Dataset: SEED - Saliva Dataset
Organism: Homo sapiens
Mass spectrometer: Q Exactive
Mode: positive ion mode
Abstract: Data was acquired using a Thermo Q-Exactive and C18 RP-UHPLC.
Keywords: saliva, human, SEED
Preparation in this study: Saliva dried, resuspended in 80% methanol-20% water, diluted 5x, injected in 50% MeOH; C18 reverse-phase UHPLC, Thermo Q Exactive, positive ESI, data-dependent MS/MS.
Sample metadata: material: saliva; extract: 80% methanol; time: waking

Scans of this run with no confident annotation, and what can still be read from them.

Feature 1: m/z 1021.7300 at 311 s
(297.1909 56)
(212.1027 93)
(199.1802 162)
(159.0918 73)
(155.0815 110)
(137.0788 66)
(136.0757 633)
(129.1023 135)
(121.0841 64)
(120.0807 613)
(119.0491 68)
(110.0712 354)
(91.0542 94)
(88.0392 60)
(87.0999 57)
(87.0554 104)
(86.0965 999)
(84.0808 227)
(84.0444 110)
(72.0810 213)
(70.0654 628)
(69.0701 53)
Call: Small ions: 159.0918 C10H11N2+, 155.0815 C7H11N2O2+, 136.0757 C8H10NO+, 129.1023 C6H13N2O+, 120.0807 C8H10N+, 110.0712 C5H8N3+, 91.0542 C7H7+, 88.0392 C3H6NO2+, 87.0554 C3H7N2O+, 86.0965 C5H12N+, 84.0808 C5H10N+, 84.0444 C4H6NO+, 72.0810 C4H10N+, 70.0654 C4H8N+, 69.0701 C5H9+. Possible markers: 136.0757 (tyrosine immonium), 120.0807 (phenylalanine immonium), 110.0712 (histidine immonium). No formula scored well. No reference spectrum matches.

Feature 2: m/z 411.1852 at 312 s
(397.9626 69)
(386.0802 76)
(168.1358 56)
(159.0658 93) <C7H11O4+>
(155.0703 999) <C8H11O3+>
(147.1851 62)
(141.0546 456) <C7H9O3+>
(129.0540 186) <C6H9O3+>
(127.0390 137) <C6H7O3+>
(125.0600 123) <C7H9O2+>
(119.0702 383) <C5H11O3+>
(113.0592 70) <C6H9O2+>
(111.0446 87) <C6H7O2+>
(109.0283 285) <C6H5O2+>
(99.0441 392) <C5H7O2+>
(97.0283 237) <C5H5O2+>
(95.0493 200) <C6H7O+>
(87.0440 345) <C4H7O2+>
(85.0283 114) <C4H5O2+>
(81.0337 265) <C5H5O+>
(75.0443 73) <C3H7O2+>
(59.0496 388) <C3H7O+>
Call: Tentative composition C17H31O11+. Estimated probability 0.79.

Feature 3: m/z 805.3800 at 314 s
(419.3698 60)
(199.0962 226) <C10H15O4+>
(173.0805 87) <C8H13O4+>
(155.0704 999) <C8H11O3+>
(143.0702 83) <C7H11O3+>
(141.0543 404) <C7H9O3+>
(127.0754 79) <C7H11O2+>
(119.0703 100) <C5H11O3+>
(109.0287 111) <C6H5O2+>
(99.0437 131) <C5H7O2+>
(95.0490 116) <C6H7O+>
(87.0439 65) <C4H7O2+>
(86.0966 112) <C5H12N+>
(81.0335 61) <C5H5O+>
(72.0810 66) <C4H10N+>
(70.0653 125) <C4H8N+>
(59.0496 137) <C3H7O+>
Call: Tentative composition C33H61N2O20+. Another ion of the same compound would help confirm this. Estimated probability 0.53.

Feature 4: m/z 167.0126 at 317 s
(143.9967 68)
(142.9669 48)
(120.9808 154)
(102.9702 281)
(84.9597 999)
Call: Reads as inorganic or metal-containing ion. Estimated probability 0.80.

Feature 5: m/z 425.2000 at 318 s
(365.1913 58)
(217.1070 50) <C10H17O5+>
(199.0960 211) <C10H15O4+>
(185.0810 145) <C9H13O4+>
(173.0805 64) <C8H13O4+>
(159.0647 49) <C7H11O4+>
(155.0703 999) <C8H11O3+>
(143.0704 62) <C7H11O3+>
(141.0540 324) <C7H9O3+>
(127.0753 79) <C7H11O2+>
(127.0390 162) <C6H7O3+>
(125.0595 56) <C7H9O2+>
(119.0703 449) <C5H11O3+>
(109.0284 225) <C6H5O2+>
(99.0439 432) <C5H7O2+>
(97.0281 49) <C5H5O2+>
(95.0490 242) <C6H7O+>
(87.0440 389) <C4H7O2+>
(85.0285 159) <C4H5O2+>
(81.0338 146) <C5H5O+>
(71.0492 51) <C4H7O+>
(59.0496 526) <C3H7O+>
Call: Tentative composition C18H33O11+. Estimated probability 0.71.

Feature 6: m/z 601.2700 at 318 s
(277.0851 70) <C18H13O3+>
(199.0963 121) <C10H15O4+>
(179.0032 65)
(173.0806 91) <C8H13O4+>
(162.0295 61)
(155.0702 999) <C8H11O3+>
(141.0545 406) <C7H9O3+>
(129.0544 77) <C6H9O3+>
(125.0595 86) <C7H9O2+>
(119.0701 121) <C5H11O3+>
(111.0432 62) <C6H7O2+>
(109.0287 114) <C6H5O2+>
(99.0437 248) <C5H7O2+>
(95.0492 130) <C6H7O+>
(87.0440 128) <C4H7O2+>
(85.0284 66) <C4H5O2+>
(81.0334 67) <C5H5O+>
(59.0496 86) <C3H7O+>
Call: Tentative composition C25H45O16+. Estimated probability 0.64.

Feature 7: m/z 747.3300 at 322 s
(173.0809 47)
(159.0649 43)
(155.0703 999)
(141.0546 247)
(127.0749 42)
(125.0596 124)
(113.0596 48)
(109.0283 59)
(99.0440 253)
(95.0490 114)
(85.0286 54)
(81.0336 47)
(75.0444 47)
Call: Small ions: 155.0703 C8H11O3+, 141.0546 C7H9O3+, 109.0283 C6H5O2+, 99.0440 C5H7O2+, 85.0286 C4H5O2+. Candidate ion formulas, none certain: C49H47O7+ 0.26. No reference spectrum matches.

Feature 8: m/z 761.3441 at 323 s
(173.0816 97) <C8H13O4+>
(155.0702 999) <C8H11O3+>
(141.0546 153) <C7H9O3+>
(125.0596 95) <C7H9O2+>
(109.0285 42) <C6H5O2+>
(99.0440 236) <C5H7O2+>
(95.0493 159) <C6H7O+>
(85.0286 89) <C4H5O2+>
(81.0336 44) <C5H5O+>
Call: Tentative composition C32H57O20+. Another ion of the same compound would help confirm this. Estimated probability 0.60.

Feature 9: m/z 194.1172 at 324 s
(194.1174 999) <C11H16NO2+ (precursor)>
(155.9757 21)
(143.9753 23)
(135.0440 506) <C8H7O2+ (C3H9N lost)>
(129.9786 63)
(111.9683 92)
(58.0655 145) <C3H8N+>
Call: Ion C11H16NO2+, likely [M+H]+ of C11H15NO2; structure open. This scan alone may not settle the call. Estimated probability 0.87.

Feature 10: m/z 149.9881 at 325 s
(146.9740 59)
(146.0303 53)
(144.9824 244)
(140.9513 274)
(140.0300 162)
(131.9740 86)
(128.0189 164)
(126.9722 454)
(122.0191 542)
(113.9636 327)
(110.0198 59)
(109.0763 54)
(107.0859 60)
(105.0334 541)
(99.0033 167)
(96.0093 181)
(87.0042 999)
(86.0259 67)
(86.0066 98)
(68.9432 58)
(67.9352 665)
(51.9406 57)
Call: No formula scored well. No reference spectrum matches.

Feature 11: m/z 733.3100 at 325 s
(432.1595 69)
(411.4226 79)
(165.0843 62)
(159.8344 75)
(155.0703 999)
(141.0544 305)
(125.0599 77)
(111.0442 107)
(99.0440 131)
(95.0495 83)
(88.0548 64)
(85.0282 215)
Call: Small ions: 155.0703 C8H11O3+, 125.0599 C7H9O2+, 111.0442 C6H7O2+, 99.0440 C5H7O2+, 95.0495 C6H7O+, 85.0282 C4H5O2+. Candidate ion formulas, none certain: C34H53O15S+ 0.26; C43H45N2O9+ 0.11. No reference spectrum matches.

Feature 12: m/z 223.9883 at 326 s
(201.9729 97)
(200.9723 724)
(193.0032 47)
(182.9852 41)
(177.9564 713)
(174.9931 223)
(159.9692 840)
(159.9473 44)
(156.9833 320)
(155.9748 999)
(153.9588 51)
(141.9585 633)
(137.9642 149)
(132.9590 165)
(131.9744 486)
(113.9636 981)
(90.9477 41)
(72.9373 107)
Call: Reads as inorganic or metal-containing ion. Estimated probability 0.80.

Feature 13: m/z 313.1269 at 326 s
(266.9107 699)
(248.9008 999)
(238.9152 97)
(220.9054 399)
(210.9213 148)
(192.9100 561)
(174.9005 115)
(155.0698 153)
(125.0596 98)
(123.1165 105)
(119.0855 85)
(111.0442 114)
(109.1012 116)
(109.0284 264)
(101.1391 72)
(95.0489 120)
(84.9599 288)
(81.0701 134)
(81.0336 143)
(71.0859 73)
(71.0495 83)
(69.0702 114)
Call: Small ions: 125.0596 C7H9O2+, 123.1165 C9H15+, 119.0855 C9H11+, 111.0442 C6H7O2+, 109.1012 C8H13+, 109.0284 C6H5O2+, 81.0701 C6H9+, 81.0336 C5H5O+, 71.0859 C5H11+, 71.0495 C4H7O+, 69.0702 C5H9+. No formula scored well. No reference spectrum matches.

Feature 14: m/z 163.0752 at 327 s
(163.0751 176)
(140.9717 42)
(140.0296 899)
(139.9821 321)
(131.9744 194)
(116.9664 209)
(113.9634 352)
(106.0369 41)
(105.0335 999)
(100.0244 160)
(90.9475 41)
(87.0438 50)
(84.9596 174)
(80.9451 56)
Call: Composition C10H11O2+; not identified further. Some main peaks are unassigned, so the spectrum may be mixed.

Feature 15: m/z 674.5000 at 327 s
(155.0706 45) <C8H11O3+>
(133.0861 71) <C6H13O3+>
(117.0911 444) <C6H13O2+>
(89.0598 279) <C4H9O2+>
(87.0441 50) <C4H7O2+>
(69.0700 59) <C5H9+>
(59.0495 999) <C3H7O+>
(57.0338 63) <C3H5O+>
Call: [M+NH4]+ of C33H68O12, probably PPG (11), CC(O)COC(C)COC(C)COC(C)COC(C)COC(C)COC(C)COC(C)COC(C)COC(C)COC(C)CO. Likely class: Organooxygen compounds. Estimated probability 0.89.
Possible structures for C33H68O12 [M+NH4]+ (probability): 0.89 PPG (11), CC(O)COC(C)COC(C)COC(C)COC(C)COC(C)COC(C)COC(C)COC(C)COC(C)COC(C)CO; 0.11 not listed

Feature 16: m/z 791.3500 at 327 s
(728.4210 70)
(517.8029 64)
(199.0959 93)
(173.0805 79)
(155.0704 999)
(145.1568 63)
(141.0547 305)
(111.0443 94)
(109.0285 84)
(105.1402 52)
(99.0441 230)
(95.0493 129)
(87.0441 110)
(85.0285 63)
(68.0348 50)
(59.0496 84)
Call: Small ions: 155.0704 C8H11O3+, 141.0547 C7H9O3+, 111.0443 C6H7O2+, 109.0285 C6H5O2+, 99.0441 C5H7O2+, 95.0493 C6H7O+, 87.0441 C4H7O2+, 85.0285 C4H5O2+, 59.0496 C3H7O+. No formula scored well. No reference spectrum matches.

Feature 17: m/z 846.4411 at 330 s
(415.2115 118) <C24H31O6+>
(281.1378 40) <C15H21O5+>
(135.0804 307) <C9H11O+>
(120.0888 41)
(119.0855 999) <C9H11+>
(107.0855 51) <C8H11+>
Call: Tentative composition C48H64NO12+. Another ion of the same compound would help confirm this. Estimated probability 0.75.

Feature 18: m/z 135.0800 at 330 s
(135.0807 112) <C9H11O+ (precursor)>
(109.0646 89) <C7H9O+ (C2H2 lost)>
(108.0884 51)
(107.0855 999) <C8H11+ (CO lost)>
(105.0699 109) <C8H9+ (CH2O lost)>
(100.0059 52)
(91.0542 119) <C7H7+ (C2H4O lost)>
(79.0544 43) <C6H7+ (C3H4O lost)>
Call: Ion C9H11O+, likely [M+H]+ of C9H10O; structure open. Estimated probability 0.88.
Possible structures for C9H10O [M+H]+ (probability): 0.15 3,4-Dimethylbenzaldehyde, Cc1ccc(C=O)cc1C; 0.07 2,4-Dimethylbenzaldehyde, Cc1ccc(C=O)c(C)c1; 0.04 3,5-Dimethylbenzaldehyde, Cc1cc(C)cc(C=O)c1; 0.74 not listed

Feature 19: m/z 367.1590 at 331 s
(173.0807 54) <C8H13O4+>
(159.0652 132) <C7H11O4+>
(155.0702 999) <C8H11O3+>
(141.0544 302) <C7H9O3+>
(127.0753 92) <C7H11O2+>
(127.0390 143) <C6H7O3+>
(125.0601 172) <C7H9O2+>
(113.0594 44) <C6H9O2+>
(111.0442 48) <C6H7O2+>
(109.0282 267) <C6H5O2+>
(99.0441 395) <C5H7O2+>
(95.0490 225) <C6H7O+>
(90.9767 46)
(87.0439 48) <C4H7O2+>
(85.0286 311) <C4H5O2+>
(81.0336 136) <C5H5O+>
(75.0443 139) <C3H7O2+>
Call: Tentative composition C15H27O10+. Estimated probability 0.88.

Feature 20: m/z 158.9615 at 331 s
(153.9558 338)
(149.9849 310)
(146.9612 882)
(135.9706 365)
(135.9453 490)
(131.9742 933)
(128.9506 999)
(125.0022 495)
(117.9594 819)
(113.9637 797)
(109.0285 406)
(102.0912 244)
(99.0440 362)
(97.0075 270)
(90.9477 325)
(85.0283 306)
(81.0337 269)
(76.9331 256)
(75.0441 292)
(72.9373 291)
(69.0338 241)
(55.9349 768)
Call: Reads as inorganic or metal-containing ion. Estimated probability 0.80.

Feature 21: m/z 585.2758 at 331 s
(173.0805 86) <C8H13O4+>
(155.0702 999) <C8H11O3+>
(141.0547 122) <C7H9O3+>
(127.0754 48) <C7H11O2+>
(125.0597 86) <C7H9O2+>
(111.0439 44) <C6H7O2+>
(109.0283 44) <C6H5O2+>
(99.0442 223) <C5H7O2+>
(95.0491 130) <C6H7O+>
(85.0286 53) <C4H5O2+>
Call: Tentative composition C25H45O15+. Estimated probability 0.77.

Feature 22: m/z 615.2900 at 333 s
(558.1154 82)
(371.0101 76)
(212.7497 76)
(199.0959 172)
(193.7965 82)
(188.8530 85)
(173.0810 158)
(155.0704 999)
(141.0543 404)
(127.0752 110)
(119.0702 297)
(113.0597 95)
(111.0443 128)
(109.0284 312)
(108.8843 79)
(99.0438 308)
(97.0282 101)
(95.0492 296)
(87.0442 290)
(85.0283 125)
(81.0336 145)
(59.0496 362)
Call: Small ions: 155.0704 C8H11O3+, 119.0702 C5H11O3+, 113.0597 C6H9O2+, 111.0443 C6H7O2+, 109.0284 C6H5O2+, 95.0492 C6H7O+, 87.0442 C4H7O2+, 85.0283 C4H5O2+, 81.0336 C5H5O+, 59.0496 C3H7O+. Candidate ion formulas, none certain: C32H43N2O10+ 0.15. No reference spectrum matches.
